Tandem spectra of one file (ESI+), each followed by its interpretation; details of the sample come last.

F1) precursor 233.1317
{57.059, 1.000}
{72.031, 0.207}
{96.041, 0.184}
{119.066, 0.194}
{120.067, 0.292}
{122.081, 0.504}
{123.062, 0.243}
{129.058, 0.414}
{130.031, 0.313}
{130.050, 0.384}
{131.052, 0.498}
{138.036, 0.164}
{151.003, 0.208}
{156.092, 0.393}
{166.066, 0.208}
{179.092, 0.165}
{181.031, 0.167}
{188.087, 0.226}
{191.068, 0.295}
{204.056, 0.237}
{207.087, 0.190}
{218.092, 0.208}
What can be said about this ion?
Tentative composition C18H17+. May be an in-source fragment. Much of the strong signal is not assigned to this ion. tR 1.5 min.

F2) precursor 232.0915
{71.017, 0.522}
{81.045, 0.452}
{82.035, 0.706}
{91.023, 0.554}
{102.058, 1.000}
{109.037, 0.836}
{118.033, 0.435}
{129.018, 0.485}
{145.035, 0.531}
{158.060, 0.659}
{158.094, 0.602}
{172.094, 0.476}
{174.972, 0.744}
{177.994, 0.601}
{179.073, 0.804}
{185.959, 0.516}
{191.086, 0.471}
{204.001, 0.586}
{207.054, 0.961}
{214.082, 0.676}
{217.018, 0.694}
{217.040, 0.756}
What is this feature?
Neutral losses: H2O to 214.082. Low-mass fragments fit 81.045 C4H5N2+. tR 1.2 min.

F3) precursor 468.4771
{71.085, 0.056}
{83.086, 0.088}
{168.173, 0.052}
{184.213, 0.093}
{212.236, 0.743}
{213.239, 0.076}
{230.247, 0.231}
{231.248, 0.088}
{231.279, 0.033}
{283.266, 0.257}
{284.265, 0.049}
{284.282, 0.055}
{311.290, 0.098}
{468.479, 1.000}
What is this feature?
Likely formula C30H61NO2 ([M+H]+, ion C30H62NO2+). Estimated probability 0.75. tR 3.3 min.
Peak formulas, by exact mass: m/z 71.085 C5H11+ | m/z 83.086 C6H11+ | m/z 168.173 C11H22N+ | m/z 212.236 C14H30N+ | m/z 230.247 C14H32NO+ | m/z 311.290 C20H39O2+ | m/z 468.479 precursor

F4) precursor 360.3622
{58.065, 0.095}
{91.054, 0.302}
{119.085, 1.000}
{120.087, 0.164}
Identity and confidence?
The ion is C25H46N+. This scan alone may not settle the call. Estimated probability 0.97. tR 3.2 min.
Peak formulas, by exact mass: m/z 58.065 C3H8N+ | m/z 91.054 C7H7+ | m/z 119.085 C9H11+

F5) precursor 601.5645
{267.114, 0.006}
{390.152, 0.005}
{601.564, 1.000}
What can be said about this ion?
The ion is C37H74N2NaO2+. Another ion of the same compound would help confirm this. tR 3.4 min.

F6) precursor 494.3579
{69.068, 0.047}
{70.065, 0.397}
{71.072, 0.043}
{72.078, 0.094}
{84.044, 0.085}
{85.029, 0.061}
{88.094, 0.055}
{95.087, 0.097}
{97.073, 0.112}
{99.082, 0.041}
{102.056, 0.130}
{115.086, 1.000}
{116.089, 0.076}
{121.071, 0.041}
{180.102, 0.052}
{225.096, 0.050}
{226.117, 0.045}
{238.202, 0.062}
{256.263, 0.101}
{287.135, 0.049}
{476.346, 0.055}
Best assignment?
Low-mass fragments fit 115.086 C5H11N2O+, 102.056 C4H8NO2+, 85.029 C4H5O2+, 70.065 C4H8N+. Formula candidates: C27H48N3O5+ (score 0.35, explains 63%). tR 1.9 min.

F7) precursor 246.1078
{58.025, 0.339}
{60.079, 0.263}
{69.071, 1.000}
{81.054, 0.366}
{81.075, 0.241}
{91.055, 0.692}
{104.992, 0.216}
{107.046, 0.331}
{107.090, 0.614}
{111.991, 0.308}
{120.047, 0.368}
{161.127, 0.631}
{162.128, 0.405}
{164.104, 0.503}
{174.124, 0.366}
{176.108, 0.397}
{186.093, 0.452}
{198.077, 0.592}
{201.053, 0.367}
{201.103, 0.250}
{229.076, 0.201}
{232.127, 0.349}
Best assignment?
Low-mass fragments fit 162.128 C11H16N+, 91.055 C7H7+, 60.079 C3H10N+. tR 1.4 min.

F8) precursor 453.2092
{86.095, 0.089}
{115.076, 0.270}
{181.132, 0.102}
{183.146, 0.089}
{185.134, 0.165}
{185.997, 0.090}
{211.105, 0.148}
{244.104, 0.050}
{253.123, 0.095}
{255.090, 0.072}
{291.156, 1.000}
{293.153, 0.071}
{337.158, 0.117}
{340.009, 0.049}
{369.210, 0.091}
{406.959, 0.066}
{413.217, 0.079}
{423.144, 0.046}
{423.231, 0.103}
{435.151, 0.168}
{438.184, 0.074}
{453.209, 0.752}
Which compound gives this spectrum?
Neutral losses: C6H10O5 to 291.156. Low-mass fragments fit 86.095 C5H12N+. tR 1.4 min.

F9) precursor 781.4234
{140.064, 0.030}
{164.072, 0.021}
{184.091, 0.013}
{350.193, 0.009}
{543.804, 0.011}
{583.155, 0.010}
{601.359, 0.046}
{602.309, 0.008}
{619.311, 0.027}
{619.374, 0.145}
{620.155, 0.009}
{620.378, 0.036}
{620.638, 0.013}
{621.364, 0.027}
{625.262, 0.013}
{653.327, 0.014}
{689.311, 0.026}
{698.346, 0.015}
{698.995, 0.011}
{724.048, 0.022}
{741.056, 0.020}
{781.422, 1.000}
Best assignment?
Neutral losses: C6H10O5 to 619.374, C6H12O6 to 601.359. tR 1.9 min.

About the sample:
Organism: Antarctic bacteria
Acquired on: Agilent QTOF
Preparation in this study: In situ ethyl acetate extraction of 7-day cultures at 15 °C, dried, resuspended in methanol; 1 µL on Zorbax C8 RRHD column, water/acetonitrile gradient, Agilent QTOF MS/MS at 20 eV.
Sample: treatment: untreated control; medium: ISP2
Dataset: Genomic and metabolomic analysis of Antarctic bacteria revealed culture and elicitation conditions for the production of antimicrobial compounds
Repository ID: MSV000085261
